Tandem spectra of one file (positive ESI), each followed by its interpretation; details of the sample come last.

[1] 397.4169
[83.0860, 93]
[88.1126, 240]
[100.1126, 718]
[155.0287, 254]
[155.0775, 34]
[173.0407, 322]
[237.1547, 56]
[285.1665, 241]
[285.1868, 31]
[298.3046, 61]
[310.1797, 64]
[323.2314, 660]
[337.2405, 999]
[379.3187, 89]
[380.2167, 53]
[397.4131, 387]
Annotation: Low-mass fragments fit 100.1126 C6H14N+, 88.1126 C5H14N+, 83.0860 C6H11+. Eluted at 3.6 min.

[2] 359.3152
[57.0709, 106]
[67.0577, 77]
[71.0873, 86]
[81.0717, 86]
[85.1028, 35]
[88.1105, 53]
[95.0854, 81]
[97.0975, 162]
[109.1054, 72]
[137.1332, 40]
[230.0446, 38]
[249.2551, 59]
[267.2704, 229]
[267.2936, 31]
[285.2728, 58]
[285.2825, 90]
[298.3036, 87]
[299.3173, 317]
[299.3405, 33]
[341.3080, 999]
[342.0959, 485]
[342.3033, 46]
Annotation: Low-mass fragments fit 95.0854 C7H11+, 57.0709 C4H9+. Eluted at 3.7 min.

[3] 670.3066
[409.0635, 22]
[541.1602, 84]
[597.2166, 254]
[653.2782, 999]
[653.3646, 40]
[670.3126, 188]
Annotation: Precursor loses NH3 to 653.2782. Candidate ion formulas, none certain: C27H48N3O16+, score 0.11. Eluted at 3.7 min.

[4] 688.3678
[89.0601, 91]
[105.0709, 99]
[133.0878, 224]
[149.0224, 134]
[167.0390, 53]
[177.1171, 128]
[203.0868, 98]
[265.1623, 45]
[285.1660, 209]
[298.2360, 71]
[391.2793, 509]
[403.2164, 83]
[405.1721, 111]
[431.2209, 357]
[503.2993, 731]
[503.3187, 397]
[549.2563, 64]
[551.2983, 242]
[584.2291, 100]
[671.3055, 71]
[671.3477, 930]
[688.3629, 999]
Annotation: Low-mass fragments fit 105.0709 C8H9+, 89.0601 C4H9O2+. Eluted at 3.7 min.

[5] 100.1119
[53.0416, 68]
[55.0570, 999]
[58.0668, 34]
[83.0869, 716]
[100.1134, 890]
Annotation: Best ion formula, uncertain: C6H14N+. The call may need more than this one scan. Eluted at 3.7 min.

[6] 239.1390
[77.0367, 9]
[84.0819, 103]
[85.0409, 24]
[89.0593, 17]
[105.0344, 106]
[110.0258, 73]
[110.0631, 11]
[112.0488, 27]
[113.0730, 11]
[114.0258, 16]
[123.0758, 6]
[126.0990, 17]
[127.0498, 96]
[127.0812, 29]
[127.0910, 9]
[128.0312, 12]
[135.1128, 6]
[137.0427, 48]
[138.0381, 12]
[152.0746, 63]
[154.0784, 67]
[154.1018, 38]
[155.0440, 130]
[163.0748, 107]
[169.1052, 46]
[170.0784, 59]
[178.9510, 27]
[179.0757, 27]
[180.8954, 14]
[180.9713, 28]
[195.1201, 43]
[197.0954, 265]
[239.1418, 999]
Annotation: Low-mass fragments fit 89.0593 C4H9O2+, 85.0409 C3H5N2O+, 84.0819 C5H10N+. Commonly read as 84.0819 (lysine or pipecolate immonium), though other structures fit. Eluted at 3.7 min.

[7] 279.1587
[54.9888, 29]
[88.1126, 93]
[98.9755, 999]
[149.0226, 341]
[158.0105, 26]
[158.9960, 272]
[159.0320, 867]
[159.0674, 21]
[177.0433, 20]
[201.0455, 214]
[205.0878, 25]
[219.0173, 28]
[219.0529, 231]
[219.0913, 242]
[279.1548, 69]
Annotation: Probably not a sample metabolite as such: calcium adduct ion, CaC10H27N2O4+. Eluted at 3.7 min.

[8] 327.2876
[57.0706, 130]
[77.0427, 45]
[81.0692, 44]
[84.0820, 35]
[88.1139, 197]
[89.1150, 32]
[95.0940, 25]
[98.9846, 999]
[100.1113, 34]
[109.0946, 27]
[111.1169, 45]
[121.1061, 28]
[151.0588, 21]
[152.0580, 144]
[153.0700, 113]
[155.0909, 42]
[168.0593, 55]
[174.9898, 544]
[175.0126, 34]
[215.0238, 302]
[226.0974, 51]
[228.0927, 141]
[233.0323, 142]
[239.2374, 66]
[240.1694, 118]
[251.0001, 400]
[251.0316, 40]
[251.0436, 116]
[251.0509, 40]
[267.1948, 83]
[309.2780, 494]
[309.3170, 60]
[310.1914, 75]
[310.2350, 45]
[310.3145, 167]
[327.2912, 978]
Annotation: Precursor loses H2O to 309.2780. Low-mass fragments fit 57.0706 C4H9+. Eluted at 3.7 min.

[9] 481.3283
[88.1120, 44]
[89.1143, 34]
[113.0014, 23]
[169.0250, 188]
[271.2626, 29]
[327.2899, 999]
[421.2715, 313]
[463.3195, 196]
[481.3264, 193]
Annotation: Precursor loses H2O to 463.3195. Candidate ion formulas, none certain: C26H45N2O6+, score 0.83. The first would be C26H44N2O6 as [M+H]+. Assuming C26H45N2O6+: fragment formulas: 463.3195 C26H43N2O5+, 421.2715 C23H37N2O5+, 327.2899 C20H39O3+, 169.0250 C6H5N2O4+, 88.1120 C5H14N+. Eluted at 3.7 min.

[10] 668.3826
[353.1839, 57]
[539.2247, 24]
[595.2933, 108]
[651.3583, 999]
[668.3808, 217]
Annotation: Precursor loses NH3 to 651.3583. Candidate ion formulas, none certain: C31H58NO14+, score 0.21; C41H51FN3O4+, score 0.09. Eluted at 3.7 min.

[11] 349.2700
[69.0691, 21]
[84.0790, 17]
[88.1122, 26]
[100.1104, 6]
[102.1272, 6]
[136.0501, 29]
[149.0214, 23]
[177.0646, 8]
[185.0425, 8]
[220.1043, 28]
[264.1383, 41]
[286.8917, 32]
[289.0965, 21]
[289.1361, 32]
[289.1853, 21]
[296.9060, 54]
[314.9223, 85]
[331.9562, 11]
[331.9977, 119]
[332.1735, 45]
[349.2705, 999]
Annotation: Low-mass fragments fit 102.1272 C6H16N+, 88.1122 C5H14N+, 69.0691 C5H9+. Eluted at 3.7 min.

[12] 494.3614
[88.1115, 17] [C5H14N+]
[95.0869, 7]
[101.1101, 6]
[102.1271, 98] [C6H16N+]
[103.1304, 49]
[104.0710, 14] [C4H10NO2+]
[123.1217, 6]
[177.0965, 6]
[207.2070, 8]
[322.3447, 278] [C22H44N+]
[340.3570, 136] [C22H46NO+]
[365.1837, 8]
[374.2737, 41]
[407.2336, 12]
[420.3199, 26]
[434.2385, 6]
[434.2942, 42]
[441.3630, 9]
[451.3091, 24]
[451.3284, 9]
[451.3419, 6]
[459.3385, 31]
[459.3501, 31]
[459.3687, 23]
[464.1635, 6]
[464.1881, 32]
[476.3487, 125] [C25H51NO5P+]
[477.3120, 9]
[477.3527, 46]
[494.3568, 999] [C25H53NO6P+ precursor]
Annotation: Likely the lipid LPE O-20:1 (C25H52NO6P, [M+H]+). A better scan would help confirm this. Eluted at 3.8 min.

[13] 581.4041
[100.1136, 91]
[101.1078, 22]
[137.0578, 26]
[327.2813, 124]
[328.2874, 94]
[405.3714, 999] [C27H49O2+]
[429.3718, 216] [C29H49O2+]
[447.3597, 70] [C32H47O+]
[447.3771, 52]
[470.3733, 143] [C31H50O3+•]
[471.3896, 238]
[501.3929, 86] [C32H53O4+]
[509.3602, 25]
[545.3697, 100]
[545.3899, 132]
[563.4636, 52]
Annotation: Best ion formula, uncertain: C33H57O8+. This ion alone may not settle the call. Eluted at 3.8 min.

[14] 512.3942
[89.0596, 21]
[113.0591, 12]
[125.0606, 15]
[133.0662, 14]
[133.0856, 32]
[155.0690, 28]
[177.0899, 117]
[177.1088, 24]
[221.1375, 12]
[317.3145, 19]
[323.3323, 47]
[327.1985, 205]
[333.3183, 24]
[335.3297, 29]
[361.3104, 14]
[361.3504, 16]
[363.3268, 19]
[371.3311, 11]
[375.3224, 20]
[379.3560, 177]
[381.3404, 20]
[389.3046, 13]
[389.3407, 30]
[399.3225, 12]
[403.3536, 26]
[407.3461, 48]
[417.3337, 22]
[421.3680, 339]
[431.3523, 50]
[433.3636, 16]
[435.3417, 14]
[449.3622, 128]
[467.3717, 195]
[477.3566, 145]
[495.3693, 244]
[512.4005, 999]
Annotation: Precursor loses NH3 to 495.3693, H2O + NH3 to 477.3566, CH3NO to 467.3717. Low-mass fragments fit 89.0596 C4H9O2+. Eluted at 3.8 min.

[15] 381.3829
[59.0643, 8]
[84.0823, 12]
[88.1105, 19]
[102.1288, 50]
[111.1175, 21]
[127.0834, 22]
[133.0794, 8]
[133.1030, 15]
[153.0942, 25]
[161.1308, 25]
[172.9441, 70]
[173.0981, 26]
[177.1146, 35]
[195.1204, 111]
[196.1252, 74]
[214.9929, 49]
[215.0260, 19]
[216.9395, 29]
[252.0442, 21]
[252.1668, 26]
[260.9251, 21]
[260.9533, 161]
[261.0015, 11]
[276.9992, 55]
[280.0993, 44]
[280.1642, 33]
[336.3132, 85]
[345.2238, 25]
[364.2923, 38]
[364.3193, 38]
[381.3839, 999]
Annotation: Low-mass fragments fit 111.1175 C8H15+, 102.1288 C6H16N+. Eluted at 3.8 min.

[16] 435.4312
[83.0838, 113]
[88.1127, 178] [C5H14N+]
[100.1119, 999] [C6H14N+]
[165.0336, 54]
[183.0427, 187]
[183.0590, 34]
[229.0009, 132]
[348.3234, 71]
[352.1592, 47]
[352.1990, 95]
[375.2794, 212]
[393.2422, 50]
[417.3726, 52]
[435.4302, 862] [C28H55N2O+ precursor]
Annotation: Best ion formula, uncertain: C28H55N2O+. A better scan would help confirm this. Eluted at 3.9 min.

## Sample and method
Source: Rattus norvegicus
Study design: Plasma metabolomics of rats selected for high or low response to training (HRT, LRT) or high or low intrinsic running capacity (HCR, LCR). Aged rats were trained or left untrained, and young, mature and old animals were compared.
Sex: Male
Time: 14 week of age
Strain: low capacity runner (LCR)
Treatment: untrained control
Material: plasma
Method: RP LC-QTOF
Dataset: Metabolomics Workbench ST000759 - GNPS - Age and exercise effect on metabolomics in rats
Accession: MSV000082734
